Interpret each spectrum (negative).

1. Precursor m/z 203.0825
(51.0448, 8.0); (59.0134, 11.8) (C2H3O2-); (74.0244, 52.8) (C2H4NO2-)
(84.1099, 8.6); (96.8841, 8.1); (116.0503, 100.0) (C8H6N- loss of C3H5NO2)
(122.9215, 9.7); (142.0658, 34.3) (C10H8N- loss of CH3NO2); (143.1072, 30.5)
(177.9651, 8.1); (203.0821, 30.7) (precursor)
Interpretation: [M-H]- of C11H12N2O2; best candidate, uncertain: Tryptophan, NC(Cc1c[nH]c2ccccc12)C(=O)O. Class: Indoles and derivatives. Confidence 0.55. Elutes at 4.4 min. Energy setting: 35.
Chance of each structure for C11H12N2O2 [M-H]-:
Tryptophan, NC(Cc1c[nH]c2ccccc12)C(=O)O 0.55
other 0.45

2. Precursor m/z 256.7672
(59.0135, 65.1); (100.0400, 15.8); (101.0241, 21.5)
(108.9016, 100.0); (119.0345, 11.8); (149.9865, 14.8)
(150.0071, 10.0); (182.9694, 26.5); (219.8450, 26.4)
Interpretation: Likely inorganic or metal-containing ion. This scan alone may not settle the call. Confidence 0.78. The spectrum may be mixed. Elutes at 4.5 min. Energy setting: 35.

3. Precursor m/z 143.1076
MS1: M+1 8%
(52.6454, 1.5); (53.0164, 1.4); (55.1666, 1.3)
(57.5425, 1.4); (59.0135, 100.0) (C2H3O2- loss of C6H12); (59.2525, 1.5)
(64.2911, 1.3); (128.4691, 1.4); (143.1073, 39.8) (precursor)
Interpretation: Likely formula C8H16O2 ([M-H]-, ion C8H15O2-). This scan alone may not settle the call. Confidence 0.75. Elutes at 4.5 min. Energy setting: 35.
Chance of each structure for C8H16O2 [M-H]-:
Hexyl acetate, CCCCCCOC(C)=O 0.22
other 0.78

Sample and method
Organism or sample type: Vibrio cholerae
Mass spectrometer: Thermo Fusion Orbitrap
Study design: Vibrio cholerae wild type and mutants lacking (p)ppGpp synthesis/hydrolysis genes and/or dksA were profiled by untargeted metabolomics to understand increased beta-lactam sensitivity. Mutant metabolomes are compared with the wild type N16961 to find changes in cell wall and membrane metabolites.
Run details: method: hilic neg; material: bacterial cells; genotype: wild type; strain: N16961 background; sample source: Bacterial origin
Study: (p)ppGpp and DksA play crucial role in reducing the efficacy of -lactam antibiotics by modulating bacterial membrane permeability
